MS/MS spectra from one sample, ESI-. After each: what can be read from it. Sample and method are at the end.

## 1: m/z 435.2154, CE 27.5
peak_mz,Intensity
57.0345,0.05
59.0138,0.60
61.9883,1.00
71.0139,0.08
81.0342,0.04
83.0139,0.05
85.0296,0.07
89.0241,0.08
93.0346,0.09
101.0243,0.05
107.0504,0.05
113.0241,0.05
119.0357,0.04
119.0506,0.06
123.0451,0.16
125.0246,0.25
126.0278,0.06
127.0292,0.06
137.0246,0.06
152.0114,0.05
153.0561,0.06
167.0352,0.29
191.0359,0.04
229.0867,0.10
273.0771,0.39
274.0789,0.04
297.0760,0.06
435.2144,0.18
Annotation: Fragments with one fitting formula: 153.0561 C8H9O3-, 125.0246 C6H5O3-, 123.0451 C7H7O2-, 113.0241 C5H5O3-, 107.0504 C7H7O-, 93.0346 C6H5O-, 89.0241 C3H5O3-, 85.0296 C4H5O2-, 83.0139 C4H3O2-, 71.0139 C3H3O2-, 59.0138 C2H3O2-, 57.0345 C3H5O-. No formula scored well. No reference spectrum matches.

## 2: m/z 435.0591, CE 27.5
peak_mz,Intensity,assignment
96.9601,1.00,HO4S-
173.0454,0.04,C7H9O5-
Annotation: Ion formula probably C16H19O12S-.

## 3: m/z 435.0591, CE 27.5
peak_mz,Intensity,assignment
96.9601,1.00,HO4S-
163.0400,0.04,C9H7O3-
Annotation: Ion formula probably C16H19O12S-.

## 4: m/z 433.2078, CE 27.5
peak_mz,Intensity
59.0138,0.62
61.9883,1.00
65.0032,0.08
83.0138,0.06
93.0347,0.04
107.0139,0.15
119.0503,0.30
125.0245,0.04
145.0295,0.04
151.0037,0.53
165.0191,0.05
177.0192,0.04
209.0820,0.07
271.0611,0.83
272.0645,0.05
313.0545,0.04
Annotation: Composition C20H33O10-; not identified further. Some main peaks are unassigned, so the spectrum may be mixed.

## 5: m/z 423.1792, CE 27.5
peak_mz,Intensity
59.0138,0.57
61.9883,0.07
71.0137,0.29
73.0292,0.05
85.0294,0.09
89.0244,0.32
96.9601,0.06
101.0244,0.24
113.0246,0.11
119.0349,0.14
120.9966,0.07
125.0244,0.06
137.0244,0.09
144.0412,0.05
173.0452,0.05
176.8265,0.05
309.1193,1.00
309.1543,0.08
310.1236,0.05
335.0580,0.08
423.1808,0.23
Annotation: Fragments with one fitting formula: 125.0244 C6H5O3-, 113.0246 C5H5O3-, 101.0244 C4H5O3-, 89.0244 C3H5O3-, 85.0294 C4H5O2-, 73.0292 C3H5O2-, 71.0137 C3H3O2-, 59.0138 C2H3O2-. Often a marker: 89.0244 (lactate); isomers are possible. No formula scored well. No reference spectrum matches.

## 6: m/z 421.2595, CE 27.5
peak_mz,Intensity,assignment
59.0138,1.00,C2H3O2-
Annotation: Ion C24H37O6-, likely [M-H]- of C24H38O6; structure open.

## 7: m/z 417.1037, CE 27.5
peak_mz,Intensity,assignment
108.0218,0.55,C6H4O2-•
109.0297,0.23,C6H5O2-
152.0115,1.00,C7H4O4-•
153.0166,0.04,
241.0716,0.04,C11H13O6-
417.1038,0.93,C17H21O12- precursor
Annotation: Tentatively O=C(O)c1cc(OC2OCC(O)C(O)C2OC2OCC(O)(CO)C2O)ccc1O or a related isomer (C17H22O12, [M-H]-).
Ranked candidates for C17H22O12 [M-H]-: O=C(O)c1cc(OC2OCC(O)C(O)C2OC2OCC(O)(CO)C2O)ccc1O (0.30); not listed (0.70)

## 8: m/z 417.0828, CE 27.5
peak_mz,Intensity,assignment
59.0138,0.06,C2H3O2-
227.0350,0.65,C13H7O4-
228.0386,0.04,
255.0298,0.87,
256.0356,0.13,
284.0326,0.86,C15H8O6-•
285.0392,0.22,
287.1497,0.04,
417.0825,1.00,C20H17O10- precursor
Annotation: Likely Juglanin, O=c1c(OC2OC(CO)C(O)C2O)c(-c2ccc(O)cc2)oc2cc(O)cc(O)c12 or a close isomer (C20H18O10, [M-H]-). Class: Flavonoids.
Ranked candidates for C20H18O10 [M-H]-: Juglanin, O=c1c(OC2OC(CO)C(O)C2O)c(-c2ccc(O)cc2)oc2cc(O)cc(O)c12 (0.20); Kaempferol-3-O-arabinoside, O=c1c(OC2OCC(O)C(O)C2O)c(-c2ccc(O)cc2)oc2cc(O)cc(O)c12 (0.14); not listed (0.66)

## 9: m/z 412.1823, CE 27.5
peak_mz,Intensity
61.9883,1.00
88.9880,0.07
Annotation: Formula candidates: C16H30NO11-, score 0.86. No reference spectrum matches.

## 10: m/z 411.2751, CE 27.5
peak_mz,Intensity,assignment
59.0138,1.00,C2H3O2-
Annotation: Ion formula probably C23H39O6-.

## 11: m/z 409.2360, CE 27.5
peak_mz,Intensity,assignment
78.9590,0.74,O3P-
96.9696,0.06,H2O4P-
152.9958,1.00,C3H6O5P-
163.1130,0.05,C11H15O-
409.2358,0.15,C19H38O7P- precursor
Annotation: Probably LPA 16:0, C19H39O7P, as [M-H]-.

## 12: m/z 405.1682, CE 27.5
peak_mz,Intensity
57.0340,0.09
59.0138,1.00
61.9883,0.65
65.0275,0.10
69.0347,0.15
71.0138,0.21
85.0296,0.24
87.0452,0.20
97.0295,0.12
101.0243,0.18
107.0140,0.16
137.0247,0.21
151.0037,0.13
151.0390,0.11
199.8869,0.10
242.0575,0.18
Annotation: Fragments with one fitting formula: 101.0243 C4H5O3-, 97.0295 C5H5O2-, 87.0452 C4H7O2-, 85.0296 C4H5O2-, 71.0138 C3H3O2-, 69.0347 C4H5O-, 59.0138 C2H3O2-. No formula scored well. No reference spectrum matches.

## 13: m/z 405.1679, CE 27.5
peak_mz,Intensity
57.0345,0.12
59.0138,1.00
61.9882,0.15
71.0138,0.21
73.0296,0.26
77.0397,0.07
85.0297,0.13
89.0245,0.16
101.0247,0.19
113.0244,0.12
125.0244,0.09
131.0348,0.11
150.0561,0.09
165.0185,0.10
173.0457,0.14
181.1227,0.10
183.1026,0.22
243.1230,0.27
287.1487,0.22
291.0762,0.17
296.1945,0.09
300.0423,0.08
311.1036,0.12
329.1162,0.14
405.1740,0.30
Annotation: Fragments with one fitting formula: 173.0457 C7H9O5-, 125.0244 C6H5O3-, 113.0244 C5H5O3-, 101.0247 C4H5O3-, 89.0245 C3H5O3-, 85.0297 C4H5O2-, 77.0397 C6H5-, 73.0296 C3H5O2-, 71.0138 C3H3O2-, 59.0138 C2H3O2-, 57.0345 C3H5O-. Often a marker: 89.0245 (lactate); isomers are possible. No formula scored well. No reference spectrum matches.

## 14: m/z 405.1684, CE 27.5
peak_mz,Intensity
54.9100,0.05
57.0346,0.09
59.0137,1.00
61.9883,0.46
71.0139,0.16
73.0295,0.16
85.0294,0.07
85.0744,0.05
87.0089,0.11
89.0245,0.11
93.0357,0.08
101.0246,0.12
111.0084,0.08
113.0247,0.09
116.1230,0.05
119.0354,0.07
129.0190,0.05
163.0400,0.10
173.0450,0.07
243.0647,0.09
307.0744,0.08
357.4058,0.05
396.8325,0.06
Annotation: Fragments with one fitting formula: 119.0354 C4H7O4-, 113.0247 C5H5O3-, 101.0246 C4H5O3-, 89.0245 C3H5O3-, 87.0089 C3H3O3-, 85.0294 C4H5O2-, 73.0295 C3H5O2-, 71.0139 C3H3O2-, 59.0137 C2H3O2-, 57.0346 C3H5O-. No formula scored well. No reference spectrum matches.

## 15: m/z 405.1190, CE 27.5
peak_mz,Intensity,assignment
59.0138,0.04,
91.0190,0.39,
109.0295,0.29,C6H5O2-
135.0089,1.00,
136.0116,0.04,
137.0245,0.04,
153.0194,0.80,C7H5O4-
175.0401,0.03,
177.0194,0.03,
243.0661,0.12,C14H11O4-
297.0615,0.16,C13H13O8-
405.1196,0.12,C20H21O9- precursor
Annotation: Tentatively O=C(OCc1ccccc1)c1ccc(OC2OC(CO)C(O)C(O)C2O)cc1O or a related isomer (C20H22O9, [M-H]-).
Ranked candidates for C20H22O9 [M-H]-: O=C(OCc1ccccc1)c1c(O)cccc1OC1OC(CO)C(O)C(O)C1O (0.30); O=C(OCc1ccccc1)c1ccc(OC2OC(CO)C(O)C(O)C2O)cc1O (0.03); trichocarpin, O=C(OCc1ccccc1)c1cc(O)ccc1OC1OC(CO)C(O)C(O)C1O (0.03); not listed (0.64)

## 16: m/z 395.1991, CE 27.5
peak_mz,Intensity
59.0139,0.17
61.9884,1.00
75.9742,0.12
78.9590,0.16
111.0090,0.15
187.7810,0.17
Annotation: Fragments with one fitting formula: 111.0090 C5H3O3-, 59.0139 C2H3O2-. No formula scored well. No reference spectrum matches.

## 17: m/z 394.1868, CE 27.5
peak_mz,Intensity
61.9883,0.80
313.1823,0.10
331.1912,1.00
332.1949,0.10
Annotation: Ion formula probably C20H28NO7-.

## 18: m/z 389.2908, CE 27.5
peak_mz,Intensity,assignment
59.0138,1.00,C2H3O2-
Annotation: Ion C21H41O6-, likely [M-H]- of C21H42O6; structure open.

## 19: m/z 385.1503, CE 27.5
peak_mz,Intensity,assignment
59.0138,1.00,C2H3O2-
Annotation: Ion formula probably C18H25O9-.

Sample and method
Organism listed for the study: Biancaea decapetala
Instrument: Q Exactive
Dataset: Reference metabolome of Biancaea decapetala, several tissues, redundant spectra removed
